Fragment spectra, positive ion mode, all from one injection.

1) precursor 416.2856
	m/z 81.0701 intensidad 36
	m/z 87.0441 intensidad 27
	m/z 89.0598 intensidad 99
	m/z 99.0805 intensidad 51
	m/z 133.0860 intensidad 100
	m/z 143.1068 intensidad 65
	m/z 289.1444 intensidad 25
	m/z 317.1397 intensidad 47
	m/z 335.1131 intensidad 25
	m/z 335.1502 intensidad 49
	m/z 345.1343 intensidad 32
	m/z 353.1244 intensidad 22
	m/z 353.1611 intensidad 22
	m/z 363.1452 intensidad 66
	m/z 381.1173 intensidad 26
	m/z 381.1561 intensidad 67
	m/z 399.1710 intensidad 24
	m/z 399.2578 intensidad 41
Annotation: C18H42NO9+; most likely C18H38O9 as [M+NH4]+. No structure assigned. Much of the strong signal is not assigned to this ion. Observed at 4.8 min.

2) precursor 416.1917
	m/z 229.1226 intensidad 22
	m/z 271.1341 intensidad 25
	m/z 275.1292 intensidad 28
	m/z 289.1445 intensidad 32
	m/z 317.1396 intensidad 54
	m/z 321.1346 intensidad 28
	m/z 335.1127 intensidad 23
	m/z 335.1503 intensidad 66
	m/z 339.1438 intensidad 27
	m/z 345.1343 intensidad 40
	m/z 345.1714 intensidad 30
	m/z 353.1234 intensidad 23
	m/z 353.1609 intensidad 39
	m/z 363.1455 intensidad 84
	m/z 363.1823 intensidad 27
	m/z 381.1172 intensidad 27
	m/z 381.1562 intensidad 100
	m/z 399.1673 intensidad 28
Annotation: C19H30NO9+; most likely C19H26O9 as [M+NH4]+. No structure assigned. Observed at 5.1 min.

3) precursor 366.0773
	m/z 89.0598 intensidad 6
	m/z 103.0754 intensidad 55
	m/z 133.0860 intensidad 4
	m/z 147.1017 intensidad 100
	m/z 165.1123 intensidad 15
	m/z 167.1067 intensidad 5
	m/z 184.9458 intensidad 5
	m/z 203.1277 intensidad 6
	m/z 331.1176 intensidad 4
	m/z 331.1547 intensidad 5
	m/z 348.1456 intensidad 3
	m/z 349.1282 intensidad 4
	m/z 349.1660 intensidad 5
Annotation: Fragments with one fitting formula: 165.1123 C7H17O4+, 147.1017 C7H15O3+, 103.0754 C5H11O2+, 89.0598 C4H9O2+. Observed at 5.0 min.

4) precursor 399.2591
	m/z 81.0701 intensidad 28 = C6H9+
	m/z 87.0442 intensidad 18 = C4H7O2+
	m/z 89.0598 intensidad 83 = C4H9O2+
	m/z 99.0442 intensidad 17 = C5H7O2+
	m/z 99.0806 intensidad 36 = C6H11O+
	m/z 133.0861 intensidad 100 = C6H13O3+
	m/z 143.1068 intensidad 20 = C8H15O2+
	m/z 229.1227 intensidad 16
	m/z 300.1312 intensidad 21
	m/z 317.1390 intensidad 23
	m/z 318.1416 intensidad 28
	m/z 335.1494 intensidad 21
	m/z 336.1513 intensidad 25
	m/z 346.1357 intensidad 29
	m/z 346.1730 intensidad 18
	m/z 363.1434 intensidad 19
	m/z 364.1460 intensidad 66
	m/z 382.1575 intensidad 42
Annotation: C18H39O9+; most likely C18H38O9 as [M+H]+. No structure assigned. Estimated probability 0.89. Observed at 4.8 min.

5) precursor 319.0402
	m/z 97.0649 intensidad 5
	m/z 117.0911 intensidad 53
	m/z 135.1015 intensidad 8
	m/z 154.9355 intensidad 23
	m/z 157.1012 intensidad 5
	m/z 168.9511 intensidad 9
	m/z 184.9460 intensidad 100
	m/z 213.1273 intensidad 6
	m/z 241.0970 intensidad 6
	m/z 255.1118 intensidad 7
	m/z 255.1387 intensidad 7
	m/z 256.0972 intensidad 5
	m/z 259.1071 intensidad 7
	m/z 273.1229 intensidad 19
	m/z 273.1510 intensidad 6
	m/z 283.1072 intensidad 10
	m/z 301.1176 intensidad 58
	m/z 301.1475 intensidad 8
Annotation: Fragments with one fitting formula: 117.0911 C6H13O2+, 97.0649 C6H9O+. Observed at 5.1 min.

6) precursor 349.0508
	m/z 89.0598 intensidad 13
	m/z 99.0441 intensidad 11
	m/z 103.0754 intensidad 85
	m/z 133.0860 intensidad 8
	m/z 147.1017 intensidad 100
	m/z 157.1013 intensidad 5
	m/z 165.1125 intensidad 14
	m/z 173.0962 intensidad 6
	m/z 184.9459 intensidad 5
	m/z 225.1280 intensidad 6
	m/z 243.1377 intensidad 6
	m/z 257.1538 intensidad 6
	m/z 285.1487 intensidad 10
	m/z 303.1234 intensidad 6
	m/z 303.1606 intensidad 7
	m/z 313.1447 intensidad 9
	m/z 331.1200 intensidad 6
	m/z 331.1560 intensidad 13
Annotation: Fragments with one fitting formula: 147.1017 C7H15O3+, 133.0860 C6H13O3+, 103.0754 C5H11O2+, 99.0441 C5H7O2+, 89.0598 C4H9O2+. Formula candidates: C14H18ClO6S+ (61% of fragment height). Observed at 5.1 min.

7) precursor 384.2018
	m/z 229.1225 intensidad 19
	m/z 243.1385 intensidad 20 = C16H19O2+ (C3H11NO5 lost)
	m/z 257.1174 intensidad 26 = C16H17O3+ (C3H13NO4 lost)
	m/z 257.1536 intensidad 25 = C17H21O2+ (C2H9NO5 lost)
	m/z 275.1279 intensidad 28 = C16H19O4+ (C3H11NO3 lost)
	m/z 285.1127 intensidad 28 = C17H17O4+ (C2H13NO3 lost)
	m/z 285.1487 intensidad 52 = C18H21O3+ (CH9NO4 lost)
	m/z 303.1229 intensidad 54 = C17H19O5+ (C2H11NO2 lost)
	m/z 303.1592 intensidad 46 = C18H23O4+ (CH7NO3 lost)
	m/z 313.1436 intensidad 27 = C19H21O4+ (H9NO3 lost)
	m/z 321.1335 intensidad 51 = C17H21O6+ (C2H9NO lost)
	m/z 321.1700 intensidad 20 = C18H25O5+ (CH5NO2 lost)
	m/z 331.1174 intensidad 45
	m/z 331.1543 intensidad 58 = C19H23O5+ (2 H2O + NH3 lost)
	m/z 349.1278 intensidad 100
	m/z 349.1653 intensidad 72 = C19H25O6+ (H2O + NH3 lost)
	m/z 367.1385 intensidad 74
	m/z 367.1765 intensidad 42 = C19H27O7+ (NH3 lost)
Annotation: C19H30NO7+; most likely C19H26O7 as [M+NH4]+. No structure assigned. Estimated probability 0.99. Observed at 5.1 min.

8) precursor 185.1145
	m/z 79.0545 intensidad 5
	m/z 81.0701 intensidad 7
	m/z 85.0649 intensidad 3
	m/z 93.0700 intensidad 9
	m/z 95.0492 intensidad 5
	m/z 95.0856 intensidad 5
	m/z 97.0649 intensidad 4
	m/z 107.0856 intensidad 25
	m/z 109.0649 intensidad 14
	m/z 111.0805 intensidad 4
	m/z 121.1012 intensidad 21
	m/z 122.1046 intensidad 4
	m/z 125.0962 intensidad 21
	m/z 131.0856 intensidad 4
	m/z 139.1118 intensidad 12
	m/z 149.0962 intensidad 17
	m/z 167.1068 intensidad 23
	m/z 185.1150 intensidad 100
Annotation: Fragments with one fitting formula: 111.0805 C7H11O+, 109.0649 C7H9O+. Observed at 5.0 min.

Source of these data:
Source given for the study: environmental samples
Acquired on: Q Exactive
Study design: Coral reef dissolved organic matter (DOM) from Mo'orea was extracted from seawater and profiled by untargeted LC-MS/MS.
Material: seawater DOM (PPL extract)
Method: Q Exactive LC-MS/MS, PPL extract
Setting: coral reef, Mo'orea
Dataset: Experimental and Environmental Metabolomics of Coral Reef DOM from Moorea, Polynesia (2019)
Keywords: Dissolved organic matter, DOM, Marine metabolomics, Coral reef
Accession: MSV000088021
